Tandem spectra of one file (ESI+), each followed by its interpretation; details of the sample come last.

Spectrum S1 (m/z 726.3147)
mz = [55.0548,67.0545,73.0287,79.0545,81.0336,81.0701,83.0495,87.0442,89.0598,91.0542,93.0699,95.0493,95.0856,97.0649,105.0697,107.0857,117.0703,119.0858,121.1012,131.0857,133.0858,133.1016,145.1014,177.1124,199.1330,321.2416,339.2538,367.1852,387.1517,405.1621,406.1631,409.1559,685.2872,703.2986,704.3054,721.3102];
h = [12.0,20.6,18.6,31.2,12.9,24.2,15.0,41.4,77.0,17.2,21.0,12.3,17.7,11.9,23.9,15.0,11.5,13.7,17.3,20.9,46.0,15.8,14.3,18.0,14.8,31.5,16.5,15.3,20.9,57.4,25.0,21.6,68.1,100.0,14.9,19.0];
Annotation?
Low-mass fragments fit 89.0598 C4H9O2+, 87.0442 C4H7O2+, 79.0545 C6H7+. Commonly read as 89.0598 (polyethylene glycol unit), though other structures fit. No formula scored well. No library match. It comes off at 335 s.

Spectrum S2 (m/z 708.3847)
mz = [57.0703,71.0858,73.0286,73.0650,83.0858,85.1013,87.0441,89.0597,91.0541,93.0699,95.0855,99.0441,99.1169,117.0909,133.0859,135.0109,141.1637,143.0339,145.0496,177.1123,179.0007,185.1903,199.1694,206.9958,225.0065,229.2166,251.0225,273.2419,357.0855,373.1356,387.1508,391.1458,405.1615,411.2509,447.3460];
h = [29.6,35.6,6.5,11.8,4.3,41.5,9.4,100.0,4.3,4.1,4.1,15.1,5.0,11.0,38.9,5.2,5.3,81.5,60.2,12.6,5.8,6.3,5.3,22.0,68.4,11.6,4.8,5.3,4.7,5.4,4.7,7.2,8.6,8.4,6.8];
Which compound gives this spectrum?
Low-mass fragments fit 145.0496 C6H9O4+, 143.0339 C6H7O4+, 89.0597 C4H9O2+. Commonly read as 89.0597 (polyethylene glycol unit), though other structures fit. No formula scored well. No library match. It comes off at 327 s.

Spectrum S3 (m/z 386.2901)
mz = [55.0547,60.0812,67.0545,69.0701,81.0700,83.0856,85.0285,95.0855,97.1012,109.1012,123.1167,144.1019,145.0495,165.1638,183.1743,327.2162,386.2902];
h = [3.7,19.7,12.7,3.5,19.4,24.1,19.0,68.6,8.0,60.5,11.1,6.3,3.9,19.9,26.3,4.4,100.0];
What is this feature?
Main product ions: 183.1743 C12H23O+, 165.1638 C12H21+, 109.1012 C8H13+, 95.0855 C7H11+, 83.0856 C6H11+, 60.0812 C3H10N+. C21H40NO5+; most likely C21H39NO5 as [M+H]+. No structure assigned. Estimated probability 0.84. It comes off at 327 s.

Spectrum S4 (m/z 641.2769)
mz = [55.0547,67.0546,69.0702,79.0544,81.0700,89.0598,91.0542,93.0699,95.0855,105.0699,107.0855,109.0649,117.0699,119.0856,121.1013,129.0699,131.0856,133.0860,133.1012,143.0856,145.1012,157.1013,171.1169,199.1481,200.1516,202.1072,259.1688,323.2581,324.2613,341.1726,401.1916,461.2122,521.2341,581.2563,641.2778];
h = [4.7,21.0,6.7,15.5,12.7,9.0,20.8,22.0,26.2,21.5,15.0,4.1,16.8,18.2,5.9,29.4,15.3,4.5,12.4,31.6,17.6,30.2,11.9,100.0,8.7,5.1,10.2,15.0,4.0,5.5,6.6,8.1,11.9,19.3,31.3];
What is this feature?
Mass differences fit C2H4O2 to 581.2563. Low-mass fragments fit 157.1013 C12H13+, 143.0856 C11H11+, 129.0699 C10H9+. Candidate ion formulas, none certain: C26H45N2O16+, score 0.38; C29H46NaO14+, score 0.10. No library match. It comes off at 336 s.

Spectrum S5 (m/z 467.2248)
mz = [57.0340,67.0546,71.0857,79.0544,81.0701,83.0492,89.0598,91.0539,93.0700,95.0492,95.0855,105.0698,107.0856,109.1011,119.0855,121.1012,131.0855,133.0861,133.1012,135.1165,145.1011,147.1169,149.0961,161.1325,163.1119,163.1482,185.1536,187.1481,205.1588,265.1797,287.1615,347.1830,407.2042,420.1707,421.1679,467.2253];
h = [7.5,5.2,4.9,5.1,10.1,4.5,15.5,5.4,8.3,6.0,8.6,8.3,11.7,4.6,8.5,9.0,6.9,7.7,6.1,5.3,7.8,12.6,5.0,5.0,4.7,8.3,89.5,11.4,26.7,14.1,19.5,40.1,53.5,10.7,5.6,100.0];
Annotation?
Mass differences fit C2H4O2 to 407.2042, C6H12O6 to 287.1615. Main product ions: 407.2042 C20H32NaO7+, 347.1830 C18H28NaO5+, 205.1588 C14H21O+, 185.1536 C11H21O2+. C22H36NaO9+; most likely C22H36O9 as [M+Na]+. No structure assigned. Estimated probability 0.86. It comes off at 334 s.

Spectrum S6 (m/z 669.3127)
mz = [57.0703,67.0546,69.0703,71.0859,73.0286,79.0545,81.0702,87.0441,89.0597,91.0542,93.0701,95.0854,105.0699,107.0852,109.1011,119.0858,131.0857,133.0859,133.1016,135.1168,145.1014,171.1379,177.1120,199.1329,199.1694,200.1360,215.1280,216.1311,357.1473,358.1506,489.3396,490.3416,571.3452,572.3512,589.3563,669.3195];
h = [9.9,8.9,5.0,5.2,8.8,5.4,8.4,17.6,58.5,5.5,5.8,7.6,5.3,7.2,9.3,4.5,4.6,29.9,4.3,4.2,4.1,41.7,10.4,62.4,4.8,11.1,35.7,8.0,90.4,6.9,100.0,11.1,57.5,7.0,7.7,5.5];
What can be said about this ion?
Ion formula probably C28H54NaO14S+. Another ion of the same compound would help confirm this. Estimated probability 0.52. It comes off at 327 s.

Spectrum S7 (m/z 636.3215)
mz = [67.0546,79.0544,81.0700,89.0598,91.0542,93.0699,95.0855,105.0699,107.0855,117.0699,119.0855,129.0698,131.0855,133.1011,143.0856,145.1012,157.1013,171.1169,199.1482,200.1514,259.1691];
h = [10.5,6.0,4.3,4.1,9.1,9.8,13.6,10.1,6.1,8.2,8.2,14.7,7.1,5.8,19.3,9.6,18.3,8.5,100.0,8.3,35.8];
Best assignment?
Low-mass fragments fit 157.1013 C12H13+, 143.0856 C11H11+, 129.0698 C10H9+. Candidate ion formulas, none certain: C29H50NO14+, score 0.72. If right, neutral C29H46O14, [M+NH4]+. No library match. It comes off at 337 s.

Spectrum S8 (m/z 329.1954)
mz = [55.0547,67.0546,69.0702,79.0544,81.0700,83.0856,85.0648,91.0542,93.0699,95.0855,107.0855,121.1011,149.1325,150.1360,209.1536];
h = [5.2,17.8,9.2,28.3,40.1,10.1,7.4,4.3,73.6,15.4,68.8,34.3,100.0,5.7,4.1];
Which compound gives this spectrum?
Mass differences fit C6H12O6 to 149.1325. Assigned ions: 149.1325 C11H17+, 93.0699 C7H9+. C17H29O6+; most likely C17H28O6 as [M+H]+. No structure assigned. Likely class: Carboxylic acids and derivatives. Estimated probability 0.86. It comes off at 326 s.

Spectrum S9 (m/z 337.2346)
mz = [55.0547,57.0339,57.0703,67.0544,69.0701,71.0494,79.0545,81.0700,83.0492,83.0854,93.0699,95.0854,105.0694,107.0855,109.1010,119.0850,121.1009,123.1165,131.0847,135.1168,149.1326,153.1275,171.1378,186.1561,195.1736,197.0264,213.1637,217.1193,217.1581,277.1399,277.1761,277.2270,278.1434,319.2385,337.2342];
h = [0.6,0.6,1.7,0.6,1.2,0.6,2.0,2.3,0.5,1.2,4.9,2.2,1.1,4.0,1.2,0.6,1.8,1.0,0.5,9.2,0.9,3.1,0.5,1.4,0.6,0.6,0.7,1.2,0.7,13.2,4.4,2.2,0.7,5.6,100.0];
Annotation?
C18H34NaO4+; most likely C18H34O4 as [M+Na]+. No structure assigned. This scan alone may not settle the call. Estimated probability 0.74. It comes off at 331 s.

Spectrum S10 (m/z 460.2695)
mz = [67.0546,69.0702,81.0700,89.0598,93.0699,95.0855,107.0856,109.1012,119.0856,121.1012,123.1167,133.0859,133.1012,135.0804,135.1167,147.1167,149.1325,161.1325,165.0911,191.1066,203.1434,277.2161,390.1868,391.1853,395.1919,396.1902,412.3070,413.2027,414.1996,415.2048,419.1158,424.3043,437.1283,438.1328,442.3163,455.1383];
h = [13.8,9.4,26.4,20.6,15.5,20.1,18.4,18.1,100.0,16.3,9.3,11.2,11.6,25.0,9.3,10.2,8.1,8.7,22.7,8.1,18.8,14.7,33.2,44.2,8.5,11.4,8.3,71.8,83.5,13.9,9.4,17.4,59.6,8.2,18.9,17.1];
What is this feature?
Main product ions: 135.0804 C9H11O+, 119.0856 C9H11+, 81.0700 C6H9+. Ion formula probably C26H38NO6+. It comes off at 332 s.

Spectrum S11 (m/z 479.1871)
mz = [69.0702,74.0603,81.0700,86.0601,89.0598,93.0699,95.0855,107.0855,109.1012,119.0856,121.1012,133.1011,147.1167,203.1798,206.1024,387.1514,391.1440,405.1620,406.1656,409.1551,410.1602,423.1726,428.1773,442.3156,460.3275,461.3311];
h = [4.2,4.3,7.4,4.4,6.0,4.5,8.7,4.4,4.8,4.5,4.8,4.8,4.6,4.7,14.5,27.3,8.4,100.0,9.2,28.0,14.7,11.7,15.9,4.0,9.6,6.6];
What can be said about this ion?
Low-mass fragments fit 95.0855 C7H11+, 89.0598 C4H9O2+, 81.0700 C6H9+. No formula scored well. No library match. It comes off at 334 s.

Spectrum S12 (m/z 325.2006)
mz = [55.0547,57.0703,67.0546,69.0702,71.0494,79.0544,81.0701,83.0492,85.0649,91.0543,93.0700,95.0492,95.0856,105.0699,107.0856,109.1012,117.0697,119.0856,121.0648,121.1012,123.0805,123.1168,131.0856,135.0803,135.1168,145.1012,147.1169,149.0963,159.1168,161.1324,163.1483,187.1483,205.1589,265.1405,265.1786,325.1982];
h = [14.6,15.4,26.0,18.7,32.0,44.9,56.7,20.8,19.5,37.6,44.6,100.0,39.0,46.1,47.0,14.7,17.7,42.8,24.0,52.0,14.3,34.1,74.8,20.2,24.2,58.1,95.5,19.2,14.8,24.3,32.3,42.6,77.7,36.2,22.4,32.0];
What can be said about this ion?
Mass differences fit C2H4O2 to 265.1786, C6H10O5 to 163.1483. C18H29O5+; most likely C18H28O5 as [M+H]+. No structure assigned. This scan alone may not settle the call. Estimated probability 0.75. It comes off at 336 s.

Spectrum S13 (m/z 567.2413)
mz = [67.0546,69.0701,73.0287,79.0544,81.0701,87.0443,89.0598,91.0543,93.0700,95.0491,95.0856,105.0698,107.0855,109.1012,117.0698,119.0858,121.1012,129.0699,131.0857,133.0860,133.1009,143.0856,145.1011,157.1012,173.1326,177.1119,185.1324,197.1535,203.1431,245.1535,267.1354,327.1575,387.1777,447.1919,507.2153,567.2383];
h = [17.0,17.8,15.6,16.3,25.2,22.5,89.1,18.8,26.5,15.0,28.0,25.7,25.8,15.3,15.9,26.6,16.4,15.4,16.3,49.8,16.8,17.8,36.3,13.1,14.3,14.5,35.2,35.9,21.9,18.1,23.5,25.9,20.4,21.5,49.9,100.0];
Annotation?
Mass differences fit C6H12O6 to 387.1777. Fragment formulas: 197.1535 C12H21O2+, 185.1324 C14H17+, 145.1011 C11H13+, 119.0858 C9H11+, 95.0856 C7H11+, 89.0598 C4H9O2+. Ion formula probably C26H40NaO12+. Estimated probability 0.59. It comes off at 335 s.

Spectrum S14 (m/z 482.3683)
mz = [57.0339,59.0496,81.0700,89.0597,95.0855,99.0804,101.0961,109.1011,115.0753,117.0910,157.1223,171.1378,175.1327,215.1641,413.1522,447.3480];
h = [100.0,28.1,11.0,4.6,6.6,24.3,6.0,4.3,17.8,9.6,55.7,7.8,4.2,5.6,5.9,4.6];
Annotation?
Main product ions: 157.1223 C9H17O2+, 99.0804 C6H11O+, 59.0496 C3H7O+, 57.0339 C3H5O+. C24H52NO8+; most likely C24H48O8 as [M+NH4]+. No structure assigned. Estimated probability 0.88. It comes off at 333 s.
Candidates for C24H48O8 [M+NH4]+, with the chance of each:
  C=CCOCC(C)OCC(C)OCC(C)OCC(C)OCC(C)OCC(C)OCC(C)O (in silico): 10%
  1,5,9,13,17,21,25,29-octaoxacyclodotriacontane, C1COCCCOCCCOCCCOCCCOCCCOCCCOCCCOC1: 8%
  something else: 82%

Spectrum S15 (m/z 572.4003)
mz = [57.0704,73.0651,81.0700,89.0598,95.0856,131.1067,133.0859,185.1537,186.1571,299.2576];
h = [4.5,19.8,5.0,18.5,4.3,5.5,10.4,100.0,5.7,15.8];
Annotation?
[M+NH4]+ of C27H54O11; best candidate, uncertain: CCCCCCCCC(=O)OCCOCCOCCOCCOCCOCCOCCOCCOCCO. Likely class: Fatty Acyls. Estimated probability 0.62. It comes off at 337 s.
Candidates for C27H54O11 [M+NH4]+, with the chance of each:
  CCCCCCCCC(=O)OCCOCCOCCOCCOCCOCCOCCOCCOCCO: 62%
  something else: 38%

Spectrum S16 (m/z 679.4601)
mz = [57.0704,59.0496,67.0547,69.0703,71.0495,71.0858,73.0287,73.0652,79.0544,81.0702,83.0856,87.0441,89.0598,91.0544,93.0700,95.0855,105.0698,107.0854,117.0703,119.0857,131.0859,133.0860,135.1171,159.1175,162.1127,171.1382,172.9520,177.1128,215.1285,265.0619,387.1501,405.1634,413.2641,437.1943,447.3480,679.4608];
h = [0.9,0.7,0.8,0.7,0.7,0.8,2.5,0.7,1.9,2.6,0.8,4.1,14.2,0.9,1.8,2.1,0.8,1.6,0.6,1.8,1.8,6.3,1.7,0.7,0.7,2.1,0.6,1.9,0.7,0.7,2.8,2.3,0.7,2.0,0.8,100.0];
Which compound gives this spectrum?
[M+Na]+ of C33H68O12; best candidate, uncertain: PPG (11), CC(O)COC(C)COC(C)COC(C)COC(C)COC(C)COC(C)COC(C)COC(C)COC(C)COC(C)CO. Another ion of the same compound would help confirm this. Estimated probability 0.60. It comes off at 330 s.

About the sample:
Species: Homo sapiens
Instrument: Q Exactive
Study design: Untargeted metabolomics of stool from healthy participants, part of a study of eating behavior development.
Sample: clinical group: healthy; material: stool; method: C18 RP-UHPLC, Q Exactive, positive mode; extract: ethanol-water (9:1)
Study: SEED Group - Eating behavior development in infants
